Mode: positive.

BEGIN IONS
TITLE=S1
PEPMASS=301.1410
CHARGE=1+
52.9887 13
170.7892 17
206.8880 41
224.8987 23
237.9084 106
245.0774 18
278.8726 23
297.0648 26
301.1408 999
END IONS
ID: Composition C16H22NaO4+; not identified further. Another ion of the same compound would help confirm this. It comes off at 12.7 min.

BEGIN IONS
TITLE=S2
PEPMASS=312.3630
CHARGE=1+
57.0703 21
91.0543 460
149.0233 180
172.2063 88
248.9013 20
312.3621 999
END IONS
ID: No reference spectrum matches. No formula scored well. It comes off at 12.7 min.

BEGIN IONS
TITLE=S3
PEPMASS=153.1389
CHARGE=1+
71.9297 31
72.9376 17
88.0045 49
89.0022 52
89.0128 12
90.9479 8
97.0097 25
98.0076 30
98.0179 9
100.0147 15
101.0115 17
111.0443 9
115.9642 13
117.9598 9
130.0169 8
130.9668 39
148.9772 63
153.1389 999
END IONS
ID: Ion formula probably C9H17N2+. Another ion of the same compound would help confirm this. It comes off at 12.5 min.

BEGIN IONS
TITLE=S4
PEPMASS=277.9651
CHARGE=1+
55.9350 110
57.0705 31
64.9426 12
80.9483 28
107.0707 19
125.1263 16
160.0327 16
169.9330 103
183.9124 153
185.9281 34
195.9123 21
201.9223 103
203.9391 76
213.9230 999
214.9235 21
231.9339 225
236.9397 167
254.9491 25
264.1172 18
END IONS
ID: Reads as inorganic or metal-containing ion. It comes off at 12.5 min.

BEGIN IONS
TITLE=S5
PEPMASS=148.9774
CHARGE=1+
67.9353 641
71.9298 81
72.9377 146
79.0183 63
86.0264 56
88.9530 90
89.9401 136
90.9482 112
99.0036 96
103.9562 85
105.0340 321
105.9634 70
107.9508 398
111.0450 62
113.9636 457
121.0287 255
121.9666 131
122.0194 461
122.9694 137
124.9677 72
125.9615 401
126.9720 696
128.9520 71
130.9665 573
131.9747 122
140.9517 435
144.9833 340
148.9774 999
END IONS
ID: Reads as inorganic or metal-containing ion. It comes off at 12.6 min.

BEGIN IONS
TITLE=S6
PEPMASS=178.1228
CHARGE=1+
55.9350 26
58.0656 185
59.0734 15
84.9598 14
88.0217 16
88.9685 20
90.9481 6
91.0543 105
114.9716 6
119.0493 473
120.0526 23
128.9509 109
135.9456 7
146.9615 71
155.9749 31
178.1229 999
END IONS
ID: Peaks explained: 119.0493 C8H7O+, 91.0543 C7H7+, 58.0656 C3H8N+. Tentatively trimethyl(phenacyl)azanium, C[N+](C)(C)CC(=O)c1ccccc1 (C11H16NO, [M]+). It comes off at 12.5 min.
Ranked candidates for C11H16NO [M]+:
trimethyl(phenacyl)azanium, C[N+](C)(C)CC(=O)c1ccccc1 60%
not listed 40%

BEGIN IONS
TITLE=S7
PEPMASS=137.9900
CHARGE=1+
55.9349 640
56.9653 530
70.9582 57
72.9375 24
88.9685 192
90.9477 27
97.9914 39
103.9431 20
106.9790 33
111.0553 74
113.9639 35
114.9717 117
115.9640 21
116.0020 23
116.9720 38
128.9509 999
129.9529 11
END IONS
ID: Reads as inorganic or metal-containing ion. It comes off at 12.6 min.

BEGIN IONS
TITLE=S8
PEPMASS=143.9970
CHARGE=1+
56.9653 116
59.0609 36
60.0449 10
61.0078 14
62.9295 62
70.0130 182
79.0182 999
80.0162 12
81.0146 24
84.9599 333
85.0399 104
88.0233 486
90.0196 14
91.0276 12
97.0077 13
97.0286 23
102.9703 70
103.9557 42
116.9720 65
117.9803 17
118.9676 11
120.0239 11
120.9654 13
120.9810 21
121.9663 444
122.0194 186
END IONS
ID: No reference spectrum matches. No formula scored well. It comes off at 12.5 min.

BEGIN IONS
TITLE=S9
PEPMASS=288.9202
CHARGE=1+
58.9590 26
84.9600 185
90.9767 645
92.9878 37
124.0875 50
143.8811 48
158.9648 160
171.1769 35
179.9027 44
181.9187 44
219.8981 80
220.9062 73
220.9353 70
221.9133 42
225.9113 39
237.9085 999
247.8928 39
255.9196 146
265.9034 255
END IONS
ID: Reads as inorganic or metal-containing ion. It comes off at 12.6 min.

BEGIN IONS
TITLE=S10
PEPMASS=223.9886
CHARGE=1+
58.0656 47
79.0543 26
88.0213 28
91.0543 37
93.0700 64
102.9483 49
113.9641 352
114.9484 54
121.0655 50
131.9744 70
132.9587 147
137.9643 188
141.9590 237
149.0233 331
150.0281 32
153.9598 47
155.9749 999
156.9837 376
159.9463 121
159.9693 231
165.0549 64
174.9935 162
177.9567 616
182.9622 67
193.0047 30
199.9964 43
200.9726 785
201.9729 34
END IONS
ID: Reads as inorganic or metal-containing ion. It comes off at 12.7 min.

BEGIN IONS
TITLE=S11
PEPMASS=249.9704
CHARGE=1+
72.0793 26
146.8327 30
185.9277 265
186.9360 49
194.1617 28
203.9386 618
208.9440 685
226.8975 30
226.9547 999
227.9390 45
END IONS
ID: Reads as inorganic or metal-containing ion. It comes off at 12.6 min.

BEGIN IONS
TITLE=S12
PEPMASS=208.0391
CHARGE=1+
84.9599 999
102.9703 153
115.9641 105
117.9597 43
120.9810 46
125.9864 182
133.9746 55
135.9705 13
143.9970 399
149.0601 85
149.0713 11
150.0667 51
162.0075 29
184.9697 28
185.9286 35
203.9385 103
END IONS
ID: Likely calcium adduct ion: CaC7H10N3O2+. It comes off at 12.7 min.

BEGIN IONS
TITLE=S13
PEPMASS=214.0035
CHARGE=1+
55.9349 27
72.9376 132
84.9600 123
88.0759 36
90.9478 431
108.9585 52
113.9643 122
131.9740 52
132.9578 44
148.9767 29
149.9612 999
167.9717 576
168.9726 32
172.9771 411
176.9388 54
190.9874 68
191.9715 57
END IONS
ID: Reads as inorganic or metal-containing ion. It comes off at 12.7 min.

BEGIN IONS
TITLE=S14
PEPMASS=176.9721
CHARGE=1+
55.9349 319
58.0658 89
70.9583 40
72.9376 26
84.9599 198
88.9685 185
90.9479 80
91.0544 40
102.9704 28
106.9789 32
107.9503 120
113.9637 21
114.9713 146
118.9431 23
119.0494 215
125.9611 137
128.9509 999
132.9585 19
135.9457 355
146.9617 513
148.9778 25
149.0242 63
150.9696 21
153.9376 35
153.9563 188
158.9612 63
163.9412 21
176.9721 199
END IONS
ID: Reads as inorganic or metal-containing ion. It comes off at 12.7 min.

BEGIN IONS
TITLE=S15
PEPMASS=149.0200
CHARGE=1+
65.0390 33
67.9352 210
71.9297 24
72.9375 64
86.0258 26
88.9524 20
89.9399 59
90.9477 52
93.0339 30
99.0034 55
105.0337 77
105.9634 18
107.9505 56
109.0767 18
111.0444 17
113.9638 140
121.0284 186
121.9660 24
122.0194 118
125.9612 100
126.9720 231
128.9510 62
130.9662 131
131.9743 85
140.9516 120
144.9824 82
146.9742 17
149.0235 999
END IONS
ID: Reads as inorganic or metal-containing ion. It comes off at 12.6 min.

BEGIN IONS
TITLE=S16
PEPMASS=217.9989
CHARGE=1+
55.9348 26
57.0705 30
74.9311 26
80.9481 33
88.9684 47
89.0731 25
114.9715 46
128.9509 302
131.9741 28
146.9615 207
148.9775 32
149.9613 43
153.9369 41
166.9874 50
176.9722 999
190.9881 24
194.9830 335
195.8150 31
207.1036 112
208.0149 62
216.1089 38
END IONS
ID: Reads as inorganic or metal-containing ion. It comes off at 12.5 min.

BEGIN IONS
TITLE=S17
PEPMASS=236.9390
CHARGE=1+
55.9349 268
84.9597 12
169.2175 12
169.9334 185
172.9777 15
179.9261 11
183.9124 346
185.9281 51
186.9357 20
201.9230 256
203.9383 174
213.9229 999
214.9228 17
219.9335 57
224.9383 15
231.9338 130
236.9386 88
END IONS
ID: Reads as inorganic or metal-containing ion. It comes off at 12.7 min.

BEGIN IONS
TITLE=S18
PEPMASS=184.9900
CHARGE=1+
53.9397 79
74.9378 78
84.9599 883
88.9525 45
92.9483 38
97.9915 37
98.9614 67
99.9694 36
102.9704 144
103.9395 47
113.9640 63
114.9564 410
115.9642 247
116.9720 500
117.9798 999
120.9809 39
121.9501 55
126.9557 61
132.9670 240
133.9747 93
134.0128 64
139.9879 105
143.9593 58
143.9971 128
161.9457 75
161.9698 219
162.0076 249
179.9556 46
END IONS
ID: Reads as inorganic or metal-containing ion. It comes off at 12.7 min.

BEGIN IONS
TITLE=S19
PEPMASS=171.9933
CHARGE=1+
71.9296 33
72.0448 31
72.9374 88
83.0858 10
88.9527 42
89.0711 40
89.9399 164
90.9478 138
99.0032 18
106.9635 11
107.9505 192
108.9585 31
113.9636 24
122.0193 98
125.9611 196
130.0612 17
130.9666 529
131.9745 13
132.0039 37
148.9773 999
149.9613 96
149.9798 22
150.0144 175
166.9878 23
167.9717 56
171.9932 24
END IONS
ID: Reads as inorganic or metal-containing ion. It comes off at 12.5 min.

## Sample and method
MS platform: Q-Exactive plus
Run details: method: MS1 resolution 17K, TOP8; run type: standard; dose: 0.25 relative concentration; material: NIST standard mixture
Project: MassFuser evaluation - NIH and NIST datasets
